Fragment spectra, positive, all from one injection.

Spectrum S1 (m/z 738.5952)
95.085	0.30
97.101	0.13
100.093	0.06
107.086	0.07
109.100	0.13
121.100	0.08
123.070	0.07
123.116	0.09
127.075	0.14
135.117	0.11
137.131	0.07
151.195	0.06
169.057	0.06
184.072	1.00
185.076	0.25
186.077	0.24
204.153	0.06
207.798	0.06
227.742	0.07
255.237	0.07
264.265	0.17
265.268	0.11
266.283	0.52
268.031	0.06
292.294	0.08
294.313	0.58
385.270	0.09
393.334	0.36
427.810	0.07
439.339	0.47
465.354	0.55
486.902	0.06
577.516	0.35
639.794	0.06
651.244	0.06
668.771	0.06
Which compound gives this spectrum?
By mass alone: 127.075 C7H11O2+, 97.101 C7H13+, 95.085 C7H11+. RT = 3671 s

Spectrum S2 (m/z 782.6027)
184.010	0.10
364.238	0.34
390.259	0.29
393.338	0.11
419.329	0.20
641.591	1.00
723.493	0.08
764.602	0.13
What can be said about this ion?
Ion formula probably C45H85NO7P+. A better scan would help confirm this. RT = 3679 s

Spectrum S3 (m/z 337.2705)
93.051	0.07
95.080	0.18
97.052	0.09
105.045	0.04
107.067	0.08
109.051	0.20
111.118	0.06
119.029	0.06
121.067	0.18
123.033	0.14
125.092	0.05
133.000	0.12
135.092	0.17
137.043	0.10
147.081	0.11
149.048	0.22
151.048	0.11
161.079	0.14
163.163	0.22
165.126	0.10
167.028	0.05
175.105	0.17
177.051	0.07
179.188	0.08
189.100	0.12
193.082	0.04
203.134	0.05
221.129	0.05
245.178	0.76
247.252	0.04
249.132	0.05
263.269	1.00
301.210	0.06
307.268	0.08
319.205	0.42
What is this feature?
Composition C21H37O3+; not identified further. A better scan would help confirm this. Some main peaks are unassigned, so the spectrum may be mixed. RT = 3679 s

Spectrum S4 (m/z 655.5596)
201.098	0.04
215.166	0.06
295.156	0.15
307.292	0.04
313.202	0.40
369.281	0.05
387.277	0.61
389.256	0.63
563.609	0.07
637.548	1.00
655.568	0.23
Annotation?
Composition C43H75O4+; not identified further. A better scan would help confirm this. Some main peaks are unassigned, so the spectrum may be mixed. RT = 3682 s

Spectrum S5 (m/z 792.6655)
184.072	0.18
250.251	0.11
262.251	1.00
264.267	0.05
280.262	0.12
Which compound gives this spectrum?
A weak lead: HexCer 42:2;O2, C48H91NO8, [M+H-H2O]+. RT = 3682 s

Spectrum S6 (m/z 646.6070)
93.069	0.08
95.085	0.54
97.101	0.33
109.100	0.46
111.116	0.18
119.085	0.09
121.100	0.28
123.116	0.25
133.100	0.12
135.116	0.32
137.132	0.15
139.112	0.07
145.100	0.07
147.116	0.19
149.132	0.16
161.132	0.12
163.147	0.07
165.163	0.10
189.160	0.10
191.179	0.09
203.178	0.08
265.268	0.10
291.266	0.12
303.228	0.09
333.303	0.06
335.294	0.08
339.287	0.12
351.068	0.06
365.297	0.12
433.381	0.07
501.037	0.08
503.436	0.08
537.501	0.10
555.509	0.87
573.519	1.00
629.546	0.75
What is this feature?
Ion formula probably C42H80NO3+. RT = 3684 s

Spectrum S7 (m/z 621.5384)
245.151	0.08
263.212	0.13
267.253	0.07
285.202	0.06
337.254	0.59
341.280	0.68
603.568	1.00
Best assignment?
Composition C39H73O5+; not identified further. A better scan would help confirm this. Some main peaks are unassigned, so the spectrum may be mixed. RT = 3685 s

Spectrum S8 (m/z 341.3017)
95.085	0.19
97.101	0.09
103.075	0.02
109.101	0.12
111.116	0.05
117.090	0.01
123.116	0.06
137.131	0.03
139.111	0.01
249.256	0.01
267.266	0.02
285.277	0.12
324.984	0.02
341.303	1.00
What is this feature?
Ion C21H41O3+, likely [M+H]+ of C21H40O3; structure open. RT = 3687 s

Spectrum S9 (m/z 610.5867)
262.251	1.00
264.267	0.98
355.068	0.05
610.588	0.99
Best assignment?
Ion formula probably C42H76NO+. RT = 3687 s

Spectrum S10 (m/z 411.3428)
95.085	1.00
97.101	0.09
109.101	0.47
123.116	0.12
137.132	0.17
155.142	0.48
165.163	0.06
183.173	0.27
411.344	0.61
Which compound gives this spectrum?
Ion formula probably C25H47O4+. RT = 3695 s

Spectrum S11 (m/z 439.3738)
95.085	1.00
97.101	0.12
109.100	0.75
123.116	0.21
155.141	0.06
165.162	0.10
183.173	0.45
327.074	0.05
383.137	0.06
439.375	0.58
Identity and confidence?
Ion formula probably C27H51O4+. Class: Glycerolipids. RT = 3698 s

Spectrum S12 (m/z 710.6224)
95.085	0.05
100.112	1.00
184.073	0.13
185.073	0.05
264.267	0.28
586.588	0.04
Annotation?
Ranked ion formulas (unconfirmed): C43H84NO6+ (score 0.76, explains 63%). By mass alone: 100.112 C6H14N+. RT = 3701 s

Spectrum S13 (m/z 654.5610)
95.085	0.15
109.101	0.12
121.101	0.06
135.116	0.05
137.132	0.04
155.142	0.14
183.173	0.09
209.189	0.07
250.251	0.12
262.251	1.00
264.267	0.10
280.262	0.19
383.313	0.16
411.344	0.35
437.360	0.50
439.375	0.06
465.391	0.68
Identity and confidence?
Ion formula probably C39H76NO6+. Class: Glycerolipids. RT = 3717 s

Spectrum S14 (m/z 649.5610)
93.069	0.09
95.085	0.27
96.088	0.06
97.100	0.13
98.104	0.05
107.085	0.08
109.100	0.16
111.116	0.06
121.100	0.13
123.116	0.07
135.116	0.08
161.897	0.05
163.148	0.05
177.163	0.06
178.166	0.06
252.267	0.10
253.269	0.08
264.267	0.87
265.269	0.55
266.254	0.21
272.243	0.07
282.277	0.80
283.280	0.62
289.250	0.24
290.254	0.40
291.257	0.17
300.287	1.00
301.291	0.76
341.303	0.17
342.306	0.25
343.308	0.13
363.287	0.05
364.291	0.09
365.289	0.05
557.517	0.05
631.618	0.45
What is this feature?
By mass alone: 121.100 C9H13+, 109.100 C8H13+, 95.085 C7H11+. RT = 3721 s

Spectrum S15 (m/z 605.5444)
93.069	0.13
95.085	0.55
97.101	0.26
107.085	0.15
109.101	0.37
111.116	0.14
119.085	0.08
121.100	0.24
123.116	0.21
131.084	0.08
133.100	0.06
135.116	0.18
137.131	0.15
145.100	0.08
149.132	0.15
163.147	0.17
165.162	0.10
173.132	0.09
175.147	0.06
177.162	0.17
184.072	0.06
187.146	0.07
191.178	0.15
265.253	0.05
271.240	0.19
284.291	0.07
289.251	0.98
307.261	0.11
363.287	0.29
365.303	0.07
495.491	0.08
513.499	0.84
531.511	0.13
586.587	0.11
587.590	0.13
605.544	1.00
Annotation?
Ranked ion formulas (unconfirmed): C39H73O4+ (score 0.80, explains 96%). By mass alone: 109.101 C8H13+, 97.101 C7H13+, 95.085 C7H11+. RT = 3723 s

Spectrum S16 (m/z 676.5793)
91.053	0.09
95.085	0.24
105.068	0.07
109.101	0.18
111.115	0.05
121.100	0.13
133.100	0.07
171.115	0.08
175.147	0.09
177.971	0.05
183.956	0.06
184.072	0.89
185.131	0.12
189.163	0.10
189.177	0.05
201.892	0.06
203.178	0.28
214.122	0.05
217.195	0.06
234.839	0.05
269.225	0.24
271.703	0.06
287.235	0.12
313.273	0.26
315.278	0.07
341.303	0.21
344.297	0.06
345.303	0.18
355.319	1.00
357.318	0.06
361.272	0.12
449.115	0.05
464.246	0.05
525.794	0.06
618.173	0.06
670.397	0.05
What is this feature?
By mass alone: 121.100 C9H13+, 109.101 C8H13+, 95.085 C7H11+. RT = 3732 s

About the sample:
Organism: Mus musculus
Method: LC-MS/MS lipidomics, HSS T3 column, Velos Orbitrap, positive mode
Material: lung
Strain: C57BL/6J
Data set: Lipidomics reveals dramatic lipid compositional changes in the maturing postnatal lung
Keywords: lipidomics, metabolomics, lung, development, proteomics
